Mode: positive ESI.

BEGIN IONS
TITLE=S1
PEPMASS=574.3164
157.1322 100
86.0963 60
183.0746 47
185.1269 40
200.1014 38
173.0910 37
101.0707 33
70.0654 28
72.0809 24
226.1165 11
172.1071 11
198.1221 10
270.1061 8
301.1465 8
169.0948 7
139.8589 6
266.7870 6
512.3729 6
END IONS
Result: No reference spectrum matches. No confident formula. Fragments with one fitting formula: 173.0910 C7H13N2O3+, 172.1071 C7H14N3O2+, 101.0707 C4H9N2O+, 86.0963 C5H12N+, 72.0809 C4H10N+, 70.0654 C4H8N+. Retention time: 8.7 min.

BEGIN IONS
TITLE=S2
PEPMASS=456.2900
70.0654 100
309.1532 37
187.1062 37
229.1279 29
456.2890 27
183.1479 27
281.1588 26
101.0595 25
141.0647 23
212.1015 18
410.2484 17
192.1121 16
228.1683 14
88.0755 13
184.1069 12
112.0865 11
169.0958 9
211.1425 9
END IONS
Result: Likely formula C20H37N7O5 ([M+H]+, ion C20H38N7O5+). Class: Polypeptides. Confidence 0.82. Retention time: 9.0 min.
Annotated peaks: 70.0654 C4H8N+; 88.0755 C4H10NO+; 101.0595 C5H9O2+; 112.0865 C5H10N3+; 141.0647 C6H9N2O2+; 169.0958 C8H13N2O2+; 183.1479 C10H19N2O+; 184.1069 C8H14N3O2+; 187.1062 C8H15N2O3+; 192.1121 C10H14N3O+; 211.1425 C11H19N2O2+; 212.1015 C9H14N3O3+; 229.1279 C9H17N4O3+; 281.1588 C13H21N4O3+ (loss of C7H17N3O2); 410.2484 C18H32N7O4+ (loss of C2H6O); 456.2890 C20H38N7O5+ precursor

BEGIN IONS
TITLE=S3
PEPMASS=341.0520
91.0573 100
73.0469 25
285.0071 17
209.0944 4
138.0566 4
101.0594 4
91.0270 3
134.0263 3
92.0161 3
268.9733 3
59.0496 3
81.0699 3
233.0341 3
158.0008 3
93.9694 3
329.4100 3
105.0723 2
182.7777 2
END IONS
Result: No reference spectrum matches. Ranked ion formulas (unconfirmed): C12H13N4O6S+ (score 0.17, explains 66%). Retention time: 8.8 min.

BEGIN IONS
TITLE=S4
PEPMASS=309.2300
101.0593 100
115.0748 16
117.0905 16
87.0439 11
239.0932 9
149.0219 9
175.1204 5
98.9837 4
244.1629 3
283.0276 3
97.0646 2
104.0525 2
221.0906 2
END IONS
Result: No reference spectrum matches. No confident formula. Fragments with one fitting formula: 117.0905 C6H13O2+, 101.0593 C5H9O2+, 87.0439 C4H7O2+. Retention time: 8.7 min.

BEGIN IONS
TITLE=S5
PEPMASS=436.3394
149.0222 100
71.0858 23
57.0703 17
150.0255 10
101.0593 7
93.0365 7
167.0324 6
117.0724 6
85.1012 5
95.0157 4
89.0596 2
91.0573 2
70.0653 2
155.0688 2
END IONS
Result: Likely formula C26H42O4 ([M+NH4]+, ion C26H46NO4+). Class: Benzene and substituted derivatives. Confidence 0.89. Retention time: 8.8 min.
Annotated peaks: 57.0703 C4H9+; 71.0858 C5H11+; 85.1012 C6H13+; 101.0593 C5H9O2+; 149.0222 C8H5O3+; 167.0324 C8H7O4+
Structure candidates for C26H42O4 [M+NH4]+, most likely first: Dinonyl phthalate, CCCCCCCCCOC(=O)c1ccccc1C(=O)OCCCCCCCCC: 0.11; Octyl decyl phthalate, CCCCCCCCCCOC(=O)c1ccccc1C(=O)OCCCCCCCC: 0.05; 1-O-heptyl 2-O-undecyl benzene-1,2-dicarboxylate, CCCCCCCCCCCOC(=O)c1ccccc1C(=O)OCCCCCCC: 0.04; bis(2-ethylheptyl) benzene-1,2-dicarboxylate, CCCCCC(CC)COC(=O)c1ccccc1C(=O)OCC(CC)CCCCC: 0.03; none of these: 0.77

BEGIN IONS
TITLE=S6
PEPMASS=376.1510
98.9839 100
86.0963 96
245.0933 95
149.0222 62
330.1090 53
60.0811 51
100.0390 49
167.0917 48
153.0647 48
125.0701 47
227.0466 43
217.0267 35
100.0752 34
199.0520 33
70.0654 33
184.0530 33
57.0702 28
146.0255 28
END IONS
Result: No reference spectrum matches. No confident formula. Losses from the precursor: C2H6O to 330.1090. Fragments with one fitting formula: 167.0917 C7H11N4O+, 125.0701 C6H9N2O+, 100.0752 C5H10NO+, 100.0390 C4H6NO2+, 86.0963 C5H12N+, 70.0654 C4H8N+, 60.0811 C3H10N+. Retention time: 8.8 min.

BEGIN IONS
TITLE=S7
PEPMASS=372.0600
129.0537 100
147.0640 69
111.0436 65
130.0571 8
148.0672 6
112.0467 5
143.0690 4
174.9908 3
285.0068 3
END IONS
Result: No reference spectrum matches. No confident formula. Fragments with one fitting formula: 129.0537 C6H9O3+, 111.0436 C6H7O2+. Retention time: 9.2 min.

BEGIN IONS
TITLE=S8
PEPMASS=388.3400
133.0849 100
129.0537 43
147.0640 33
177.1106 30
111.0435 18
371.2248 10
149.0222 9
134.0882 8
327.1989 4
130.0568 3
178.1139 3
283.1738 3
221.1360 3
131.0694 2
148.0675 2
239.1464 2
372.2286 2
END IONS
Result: Tentatively Di(2-ethylhexyl) adipate, CCCCC(CC)COC(=O)CCCCC(=O)OCC(CC)CCCC (C22H42O4, [M+NH4]+). Class: Fatty Acyls. Confidence 0.53. Retention time: 8.9 min.
Annotated peaks: 111.0435 C6H7O2+; 129.0537 C6H9O3+; 147.0640 C6H11O4+
Structure candidates for C22H42O4 [M+NH4]+, most likely first: Di(2-ethylhexyl) adipate, CCCCC(CC)COC(=O)CCCCC(=O)OCC(CC)CCCC: 0.53; Dioctyl adipate, CCCCCCCCOC(=O)CCCCC(=O)OCCCCCCCC: 0.22; none of these: 0.25

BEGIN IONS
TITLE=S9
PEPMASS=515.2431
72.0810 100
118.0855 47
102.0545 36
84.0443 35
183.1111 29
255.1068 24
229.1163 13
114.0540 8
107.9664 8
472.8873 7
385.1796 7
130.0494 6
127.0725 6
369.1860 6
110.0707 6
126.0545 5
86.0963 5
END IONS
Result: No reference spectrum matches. No confident formula. Fragments with one fitting formula: 130.0494 C5H8NO3+, 126.0545 C6H8NO2+, 118.0855 C5H12NO2+, 114.0540 C5H8NO2+, 110.0707 C5H8N3+, 102.0545 C4H8NO2+, 86.0963 C5H12N+, 84.0443 C4H6NO+, 72.0810 C4H10N+. Retention time: 8.8 min.

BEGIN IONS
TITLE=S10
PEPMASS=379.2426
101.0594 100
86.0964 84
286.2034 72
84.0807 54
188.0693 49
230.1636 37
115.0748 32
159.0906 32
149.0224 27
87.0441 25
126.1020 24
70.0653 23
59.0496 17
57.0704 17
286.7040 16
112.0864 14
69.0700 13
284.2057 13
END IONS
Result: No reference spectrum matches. Ranked ion formulas (unconfirmed): C18H31N6O3+ (score 0.13, explains 81%). Fragments with one fitting formula: 159.0906 C10H11N2+, 126.1020 C6H12N3+, 115.0748 C6H11O2+, 112.0864 C5H10N3+, 101.0594 C5H9O2+, 87.0441 C4H7O2+, 86.0964 C5H12N+, 84.0807 C5H10N+, 70.0653 C4H8N+, 69.0700 C5H9+. Retention time: 9.0 min.

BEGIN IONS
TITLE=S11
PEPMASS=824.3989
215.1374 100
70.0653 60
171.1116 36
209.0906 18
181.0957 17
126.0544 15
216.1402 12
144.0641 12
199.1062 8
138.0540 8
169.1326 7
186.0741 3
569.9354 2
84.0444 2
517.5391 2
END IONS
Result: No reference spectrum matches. No confident formula. Fragments with one fitting formula: 169.1326 C9H17N2O+, 138.0540 C7H8NO2+, 126.0544 C6H8NO2+, 70.0653 C4H8N+. Retention time: 8.8 min.

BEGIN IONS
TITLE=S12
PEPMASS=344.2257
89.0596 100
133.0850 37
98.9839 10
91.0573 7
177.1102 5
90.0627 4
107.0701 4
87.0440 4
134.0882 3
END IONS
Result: [M+NH4]+ of C14H30O8, probably heptaethylene glycol, OCCOCCOCCOCCOCCOCCOCCO. Class: Organooxygen compounds. Confidence 0.71. Retention time: 8.7 min.
Annotated peaks: 89.0596 C4H9O2+ (*CCOCCO); 107.0701 C4H11O3+ (*OCCOCCO); 133.0850 C6H13O3+ (*CCOCCOCCO)
Structure candidates for C14H30O8 [M+NH4]+, most likely first: heptaethylene glycol, OCCOCCOCCOCCOCCOCCOCCO: 0.71; none of these: 0.29

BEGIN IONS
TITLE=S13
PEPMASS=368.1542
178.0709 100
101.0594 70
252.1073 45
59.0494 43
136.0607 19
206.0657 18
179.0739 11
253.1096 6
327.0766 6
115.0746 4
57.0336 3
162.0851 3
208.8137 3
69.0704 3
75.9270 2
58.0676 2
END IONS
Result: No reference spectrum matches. No confident formula. Fragments with one fitting formula: 101.0594 C5H9O2+, 59.0494 C3H7O+. Retention time: 9.1 min.

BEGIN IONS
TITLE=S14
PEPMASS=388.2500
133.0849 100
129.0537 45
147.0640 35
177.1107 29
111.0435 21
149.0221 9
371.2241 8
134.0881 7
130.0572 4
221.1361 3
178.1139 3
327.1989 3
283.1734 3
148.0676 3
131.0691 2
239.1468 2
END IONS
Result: Tentatively Octaethylene glycol, OCCOCCOCCOCCOCCOCCOCCOCCO (C16H34O9, [M+NH4]+). This scan alone may not settle the call. Confidence 0.63. Retention time: 8.9 min.
Annotated peaks: 111.0435 C6H7O2+; 129.0537 C6H9O3+; 133.0849 C6H13O3+; 147.0640 C6H11O4+; 149.0221 C8H5O3+; 177.1107 C8H17O4+
Structure candidates for C16H34O9 [M+NH4]+, most likely first: Octaethylene glycol, OCCOCCOCCOCCOCCOCCOCCOCCO: 0.63; none of these: 0.37

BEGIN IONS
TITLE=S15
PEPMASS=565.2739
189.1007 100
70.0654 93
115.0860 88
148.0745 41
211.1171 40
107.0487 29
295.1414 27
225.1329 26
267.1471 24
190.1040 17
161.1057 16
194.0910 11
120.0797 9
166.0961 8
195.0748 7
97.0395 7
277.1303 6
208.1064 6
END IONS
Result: Tentatively NC(=O)C1CCCN1C(=O)C(CNC(=O)CC1NC(Cc2ccccc2)C(=O)NC1Cc1ccc(O)cc1)NC=O or a related isomer (C29H36N6O6, [M+H]+). Class: Carboxylic acids and derivatives. Confidence 0.52. Retention time: 9.2 min.
Annotated peaks: 70.0654 C4H8N+; 97.0395 C4H5N2O+; 107.0487 C7H7O+; 115.0860 C5H11N2O+; 120.0797 C8H10N+; 148.0745 C9H10NO+; 161.1057 C10H13N2+; 166.0961 C8H12N3O+; 189.1007 C11H13N2O+; 194.0910 C9H12N3O2+; 195.0748 C9H11N2O3+; 208.1064 C10H14N3O2+; 267.1471 C17H19N2O+; 295.1414 C16H17N5O+•
Structure candidates for C29H36N6O6 [M+H]+, most likely first: NC(=O)C1CCCN1C(=O)C(CNC(=O)CC1NC(Cc2ccccc2)C(=O)NC1Cc1ccc(O)cc1)NC=O: 0.35; NC(=O)C1CCCN1C(=O)C(CNC(=O)C=CC(Cc1ccc(O)cc1)NC(=O)C(N)Cc1ccccc1)NC=O: 0.11; NCC(NC=O)C(=O)NC(Cc1ccccc1)C(=O)NC(C=CC(=O)N1CCCC1C(N)=O)Cc1ccc(O)cc1: 0.07; none of these: 0.47

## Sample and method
Organism or sample type: Theonella swinhoei
Acquired on: Q Exactive
Preparation in this study: Whole sponge extracts and extracts of Entotheonella-enriched cell fractions from differential centrifugation; UPLC-MS/MS or nanoLC-MS/MS on a Q Exactive.
Strain: yellow chemotype
Material: whole sponge extract
Dataset: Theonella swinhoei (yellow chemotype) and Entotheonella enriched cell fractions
